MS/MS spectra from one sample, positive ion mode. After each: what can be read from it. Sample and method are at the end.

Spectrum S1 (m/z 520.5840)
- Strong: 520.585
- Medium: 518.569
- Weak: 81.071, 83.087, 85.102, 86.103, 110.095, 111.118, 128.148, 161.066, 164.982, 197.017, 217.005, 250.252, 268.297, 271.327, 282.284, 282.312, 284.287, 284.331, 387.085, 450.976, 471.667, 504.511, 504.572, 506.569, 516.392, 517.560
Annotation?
By mass alone: 111.118 C8H15+, 85.102 C6H13+, 81.071 C6H9+. No confident formula. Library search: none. Elutes at 386 s.

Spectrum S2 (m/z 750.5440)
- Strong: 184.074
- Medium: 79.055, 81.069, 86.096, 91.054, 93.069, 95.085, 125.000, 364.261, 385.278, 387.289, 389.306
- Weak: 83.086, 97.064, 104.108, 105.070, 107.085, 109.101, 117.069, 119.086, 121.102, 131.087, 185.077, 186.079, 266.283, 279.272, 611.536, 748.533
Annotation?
Ion formula probably C43H77NO7P+. Elutes at 388 s.
Peak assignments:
  79.055: C6H7+
  81.069: C6H9+
  83.086: C6H11+
  86.096: C5H12N+
  91.054: C7H7+
  93.069: C7H9+
  95.085: C7H11+
  97.064: C6H9O+
  104.108: C5H14NO+
  105.070: C8H9+
  107.085: C8H11+
  109.101: C8H13+
  117.069: C9H9+
  119.086: C9H11+
  266.283: C18H36N+
  387.289: C25H39O3+
  389.306: C25H41O3+

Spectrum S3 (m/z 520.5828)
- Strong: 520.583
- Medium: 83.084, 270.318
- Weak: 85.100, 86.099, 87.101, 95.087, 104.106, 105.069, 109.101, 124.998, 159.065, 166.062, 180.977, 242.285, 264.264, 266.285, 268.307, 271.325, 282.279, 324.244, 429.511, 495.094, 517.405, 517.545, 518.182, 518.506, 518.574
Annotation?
Ion formula probably C36H74N+. Another ion of the same compound would help confirm this. Elutes at 389 s.

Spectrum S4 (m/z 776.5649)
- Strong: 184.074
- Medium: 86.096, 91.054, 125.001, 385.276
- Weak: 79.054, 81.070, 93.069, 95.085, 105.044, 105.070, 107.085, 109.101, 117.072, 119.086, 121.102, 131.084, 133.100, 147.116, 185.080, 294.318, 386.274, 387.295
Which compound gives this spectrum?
Ion formula probably C45H79NO7P+. Elutes at 376 s.
Peak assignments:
  79.054: C6H7+
  81.070: C6H9+
  86.096: C5H12N+
  91.054: C7H7+
  93.069: C7H9+
  95.085: C7H11+
  105.070: C8H9+
  119.086: C9H11+
  131.084: C10H11+
  385.276: C25H37O3+

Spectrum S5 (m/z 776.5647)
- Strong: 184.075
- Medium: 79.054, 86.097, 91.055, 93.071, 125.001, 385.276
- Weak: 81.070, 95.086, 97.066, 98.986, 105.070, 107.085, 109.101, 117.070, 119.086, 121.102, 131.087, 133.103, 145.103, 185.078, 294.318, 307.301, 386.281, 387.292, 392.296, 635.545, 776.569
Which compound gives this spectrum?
Ion formula probably C45H79NO7P+. Class: Glycerophospholipids. Elutes at 383 s.
Peak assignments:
  79.054: C6H7+
  81.070: C6H9+
  86.097: C5H12N+
  91.055: C7H7+
  93.071: C7H9+
  95.086: C7H11+
  105.070: C8H9+
  107.085: C8H11+
  117.070: C9H9+
  119.086: C9H11+
  131.087: C10H11+
  294.318: C20H40N+
  385.276: C25H37O3+
  776.569: precursor

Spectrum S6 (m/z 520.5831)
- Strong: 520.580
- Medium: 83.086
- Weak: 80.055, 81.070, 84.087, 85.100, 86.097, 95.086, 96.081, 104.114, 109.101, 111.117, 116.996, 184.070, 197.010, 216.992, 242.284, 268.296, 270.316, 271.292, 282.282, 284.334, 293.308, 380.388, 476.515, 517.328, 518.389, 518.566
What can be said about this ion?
Ion formula probably C36H74N+. Elutes at 387 s.

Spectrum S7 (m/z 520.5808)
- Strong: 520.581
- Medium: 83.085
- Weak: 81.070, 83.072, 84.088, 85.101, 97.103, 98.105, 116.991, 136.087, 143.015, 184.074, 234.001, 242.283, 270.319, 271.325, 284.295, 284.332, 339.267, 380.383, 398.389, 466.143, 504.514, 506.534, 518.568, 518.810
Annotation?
By mass alone: 85.101 C6H13+, 83.085 C6H11+, 81.070 C6H9+. No confident formula. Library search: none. Elutes at 388 s.

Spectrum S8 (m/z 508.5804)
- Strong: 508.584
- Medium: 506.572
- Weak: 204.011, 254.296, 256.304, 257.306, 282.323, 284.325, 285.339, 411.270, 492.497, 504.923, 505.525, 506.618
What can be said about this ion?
Ion formula probably C35H74N+. Elutes at 373 s.

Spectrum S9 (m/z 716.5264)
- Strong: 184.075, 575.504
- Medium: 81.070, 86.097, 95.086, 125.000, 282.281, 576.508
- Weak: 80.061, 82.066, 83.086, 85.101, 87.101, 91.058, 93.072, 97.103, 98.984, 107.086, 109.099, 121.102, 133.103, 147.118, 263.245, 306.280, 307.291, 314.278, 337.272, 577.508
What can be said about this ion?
Ion formula C39H75NO8P+; adduct and structure open. Class: Glycerophospholipids. A better scan would help confirm this. Elutes at 347 s.
Peak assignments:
  81.070: C6H9+
  83.086: C6H11+
  85.101: C6H13+
  86.097: C5H12N+
  95.086: C7H11+
  107.086: C8H11+
  121.102: C9H13+
  282.281: C18H36NO+
  306.280: C20H36NO+
  575.504: C37H67O4+
  576.508: C33H71NO4P+

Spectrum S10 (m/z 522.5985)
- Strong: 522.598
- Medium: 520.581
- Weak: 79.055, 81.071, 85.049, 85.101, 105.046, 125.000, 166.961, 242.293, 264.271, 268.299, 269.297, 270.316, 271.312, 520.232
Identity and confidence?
Ion formula C36H76N+; adduct and structure open. Elutes at 395 s.

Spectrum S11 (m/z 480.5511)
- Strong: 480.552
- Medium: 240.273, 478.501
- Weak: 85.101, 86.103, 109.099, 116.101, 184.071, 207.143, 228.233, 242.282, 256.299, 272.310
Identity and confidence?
Ion formula probably C33H70N+. Elutes at 394 s.

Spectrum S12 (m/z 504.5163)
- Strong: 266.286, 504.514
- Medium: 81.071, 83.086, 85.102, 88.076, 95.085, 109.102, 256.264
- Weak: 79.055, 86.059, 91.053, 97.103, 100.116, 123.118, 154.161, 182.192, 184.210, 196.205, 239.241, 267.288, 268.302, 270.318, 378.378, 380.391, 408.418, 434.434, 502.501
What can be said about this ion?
[M+H]+ of C34H65NO; a weak lead is N-[(9Z,12Z)-octadeca-9,12-dienyl]hexadecanamide, CCCCCC=CCC=CCCCCCCCCNC(=O)CCCCCCCCCCCCCCC or something close to it. Elutes at 399 s.
Peak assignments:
  79.055: C6H7+
  81.071: C6H9+
  83.086: C6H11+
  85.102: C6H13+
  86.059: C4H8NO+
  88.076: C4H10NO+
  91.053: C7H7+
  95.085: C7H11+
  109.102: C8H13+
  123.118: C9H15+
  182.192: C12H24N+
  256.264: C16H34NO+
  266.286: C18H36N+
  270.318: C18H40N+
  504.514: precursor
Ranked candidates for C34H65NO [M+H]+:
  N-[(9Z,12Z)-octadeca-9,12-dienyl]hexadecanamide, CCCCCC=CCC=CCCCCCCCCNC(=O)CCCCCCCCCCCCCCC, p=0.60
  other, p=0.40

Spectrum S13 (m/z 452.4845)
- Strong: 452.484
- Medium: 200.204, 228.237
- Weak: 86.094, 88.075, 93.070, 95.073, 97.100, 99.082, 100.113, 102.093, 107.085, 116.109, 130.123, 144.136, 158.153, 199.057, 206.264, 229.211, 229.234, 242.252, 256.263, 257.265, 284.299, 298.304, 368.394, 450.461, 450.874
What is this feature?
Ion formula probably C30H62NO+. Elutes at 390 s.

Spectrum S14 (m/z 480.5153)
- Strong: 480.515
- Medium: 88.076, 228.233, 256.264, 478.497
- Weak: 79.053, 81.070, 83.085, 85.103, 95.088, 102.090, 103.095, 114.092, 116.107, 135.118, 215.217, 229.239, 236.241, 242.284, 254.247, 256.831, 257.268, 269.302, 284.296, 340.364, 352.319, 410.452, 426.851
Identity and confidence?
Likely formula C32H65NO ([M+H]+, ion C32H66NO+). Class: Fatty Acyls. Elutes at 410 s.
Peak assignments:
  79.053: C6H7+
  81.070: C6H9+
  83.085: C6H11+
  88.076: C4H10NO+
  102.090: C5H12NO+
  114.092: C6H12NO+
  116.107: C6H14NO+
  135.118: C10H15+
  228.233: C14H30NO+
  242.284: C16H36N+
  254.247: C16H32NO+
  256.264: C16H34NO+
  284.296: C18H38NO+
  480.515: precursor
Ranked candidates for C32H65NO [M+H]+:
  N-hexadecylhexadecanamide, CCCCCCCCCCCCCCCCNC(=O)CCCCCCCCCCCCCCC, p=0.30
  N-octadecyltetradecanamide, CCCCCCCCCCCCCCCCCCNC(=O)CCCCCCCCCCCCC, p=0.29
  N-tetradecyloctadecanamide, CCCCCCCCCCCCCCCCCC(=O)NCCCCCCCCCCCCCC, p=0.03
  other, p=0.38

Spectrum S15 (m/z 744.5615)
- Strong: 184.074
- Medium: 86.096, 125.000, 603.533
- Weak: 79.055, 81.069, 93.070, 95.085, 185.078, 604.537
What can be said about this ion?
Ion formula probably C41H79NO8P+. A better scan would help confirm this. Elutes at 409 s.
Peak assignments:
  81.069: C6H9+
  86.096: C5H12N+
  95.085: C7H11+
  603.533: C39H71O4+

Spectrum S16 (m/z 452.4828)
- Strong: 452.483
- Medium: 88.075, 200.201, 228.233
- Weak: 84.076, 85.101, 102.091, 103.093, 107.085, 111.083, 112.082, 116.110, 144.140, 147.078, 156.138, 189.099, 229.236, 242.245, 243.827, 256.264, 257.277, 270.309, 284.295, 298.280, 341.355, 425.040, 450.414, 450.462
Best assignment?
Likely formula C30H61NO ([M+H]+, ion C30H62NO+). Elutes at 391 s.
Peak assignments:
  85.101: C6H13+
  88.075: C4H10NO+
  102.091: C5H12NO+
  107.085: C8H11+
  156.138: C9H18NO+
  200.201: C12H26NO+
  228.233: C14H30NO+
  256.264: C16H34NO+
  284.295: C18H38NO+
  452.483: precursor
Ranked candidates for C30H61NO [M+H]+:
  N-hexadecyltetradecanamide, CCCCCCCCCCCCCCCCNC(=O)CCCCCCCCCCCCC, p=0.27
  N-octadecyldodecanamide, CCCCCCCCCCCCCCCCCCNC(=O)CCCCCCCCCCC, p=0.20
  N-tetradecylhexadecanamide, CCCCCCCCCCCCCCCC(=O)NCCCCCCCCCCCCCC, p=0.14
  N-dodecyloctadecanamide, CCCCCCCCCCCCCCCCCC(=O)NCCCCCCCCCCCC, p=0.07
  other, p=0.32

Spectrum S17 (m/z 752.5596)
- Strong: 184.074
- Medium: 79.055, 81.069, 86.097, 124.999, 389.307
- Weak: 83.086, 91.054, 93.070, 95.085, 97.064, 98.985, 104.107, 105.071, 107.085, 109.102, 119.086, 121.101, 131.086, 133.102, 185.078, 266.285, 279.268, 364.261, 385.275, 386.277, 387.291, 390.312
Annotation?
Ion formula C43H79NO7P+; adduct and structure open. Class: Glycerophospholipids. A better scan would help confirm this. Elutes at 393 s.
Peak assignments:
  79.055: C6H7+
  81.069: C6H9+
  83.086: C6H11+
  86.097: C5H12N+
  91.054: C7H7+
  93.070: C7H9+
  95.085: C7H11+
  104.107: C5H14NO+
  105.071: C8H9+
  119.086: C9H11+
  133.102: C10H13+
  266.285: C18H36N+
  387.291: C25H39O3+
  389.307: C25H41O3+

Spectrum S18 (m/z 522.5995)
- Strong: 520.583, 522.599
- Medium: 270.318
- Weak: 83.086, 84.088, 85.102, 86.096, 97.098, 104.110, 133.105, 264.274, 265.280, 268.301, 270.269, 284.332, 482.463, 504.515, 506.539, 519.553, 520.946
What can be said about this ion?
Likely formula C36H75N ([M+H]+, ion C36H76N+). Elutes at 392 s.

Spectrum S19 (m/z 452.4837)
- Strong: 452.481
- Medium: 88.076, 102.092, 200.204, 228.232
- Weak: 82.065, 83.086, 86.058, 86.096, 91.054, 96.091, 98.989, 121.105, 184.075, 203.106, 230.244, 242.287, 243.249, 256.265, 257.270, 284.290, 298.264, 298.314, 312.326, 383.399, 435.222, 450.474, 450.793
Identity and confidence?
Likely formula C30H61NO ([M+H]+, ion C30H62NO+). Elutes at 388 s.
Peak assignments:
  82.065: C5H8N+
  83.086: C6H11+
  86.096: C5H12N+
  88.076: C4H10NO+
  102.092: C5H12NO+
  228.232: C14H30NO+
  256.265: C16H34NO+
  312.326: C20H42NO+
  452.481: precursor
Ranked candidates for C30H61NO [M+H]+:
  N-octadecyldodecanamide, CCCCCCCCCCCCCCCCCCNC(=O)CCCCCCCCCCC, p=0.19
  N-hexadecyltetradecanamide, CCCCCCCCCCCCCCCCNC(=O)CCCCCCCCCCCCC, p=0.18
  N-tetradecylhexadecanamide, CCCCCCCCCCCCCCCC(=O)NCCCCCCCCCCCCCC, p=0.15
  N-dodecyloctadecanamide, CCCCCCCCCCCCCCCCCC(=O)NCCCCCCCCCCCC, p=0.14
  other, p=0.34

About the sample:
Source: Mus musculus
Mass spectrometer: maXis
Sample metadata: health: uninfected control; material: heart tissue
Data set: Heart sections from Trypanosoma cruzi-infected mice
